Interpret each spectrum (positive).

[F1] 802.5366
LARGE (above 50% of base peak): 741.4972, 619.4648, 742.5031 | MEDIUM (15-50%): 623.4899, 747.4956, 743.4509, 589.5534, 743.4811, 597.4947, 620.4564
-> Ion formula probably C44H78NNaO8P+. Class: Glycerophospholipids. This ion alone may not settle the call. Observed at 11.9 min.

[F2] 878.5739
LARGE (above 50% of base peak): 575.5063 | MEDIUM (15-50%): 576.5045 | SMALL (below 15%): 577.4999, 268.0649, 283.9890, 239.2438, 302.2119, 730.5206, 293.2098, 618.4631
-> Ion formula probably C45H85NO13P+. Observed at 10.2 min.

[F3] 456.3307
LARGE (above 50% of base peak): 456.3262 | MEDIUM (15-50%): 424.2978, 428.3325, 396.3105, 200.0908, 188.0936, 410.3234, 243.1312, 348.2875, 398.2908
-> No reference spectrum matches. Formula: undetermined. Precursor loses C2H4O2 to 396.3105. Observed at 7.8 min.

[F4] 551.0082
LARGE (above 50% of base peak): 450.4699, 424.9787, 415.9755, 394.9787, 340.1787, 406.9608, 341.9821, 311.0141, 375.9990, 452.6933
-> Likely inorganic or metal-containing ion. Observed at 12.2 min.

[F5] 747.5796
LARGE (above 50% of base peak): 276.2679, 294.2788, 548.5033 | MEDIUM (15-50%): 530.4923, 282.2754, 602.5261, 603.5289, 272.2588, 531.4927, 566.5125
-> Composition C41H80NO10+; not identified further. Class: Sphingolipids. The selected precursor is its M+1 isotope peak. Observed at 8.9 min.

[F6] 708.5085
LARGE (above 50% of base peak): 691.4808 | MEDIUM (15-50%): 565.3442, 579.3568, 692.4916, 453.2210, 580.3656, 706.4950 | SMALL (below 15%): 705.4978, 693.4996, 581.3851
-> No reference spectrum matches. Candidate ion formulas, none certain: C46H66N3O3+ (68% of fragment height). If C46H66N3O3+: fragment formulas: 691.4808 C46H63N2O3+, 579.3568 C38H47N2O3+, 565.3442 C37H45N2O3+. Precursor loses NH3 to 691.4808. Observed at 10.9 min.

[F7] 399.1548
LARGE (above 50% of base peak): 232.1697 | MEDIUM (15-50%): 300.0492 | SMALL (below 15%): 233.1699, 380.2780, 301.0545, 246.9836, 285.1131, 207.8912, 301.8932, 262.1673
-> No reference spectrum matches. Candidate ion formulas, none certain: C21H23N2O6+ (47% of fragment height). If right, neutral C21H22N2O6, [M+H]+. If C21H23N2O6+: fragment formulas: 300.0492 C15H10NO6+, 285.1131 C17H17O4+. Observed at 4.9 min.

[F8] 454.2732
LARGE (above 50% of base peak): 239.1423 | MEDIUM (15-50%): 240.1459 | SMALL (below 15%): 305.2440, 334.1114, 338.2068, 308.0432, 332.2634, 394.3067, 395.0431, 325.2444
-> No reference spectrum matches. Candidate ion formulas, none certain: C23H40N3O4S+ (66% of fragment height). Observed at 7.3 min.

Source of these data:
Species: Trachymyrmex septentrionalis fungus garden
Acquired on: maXis
Sample: material: fungus garden; extract: dichloromethane/methanol; method: C18 reversed phase, ESI, maXis Q-TOF
Study: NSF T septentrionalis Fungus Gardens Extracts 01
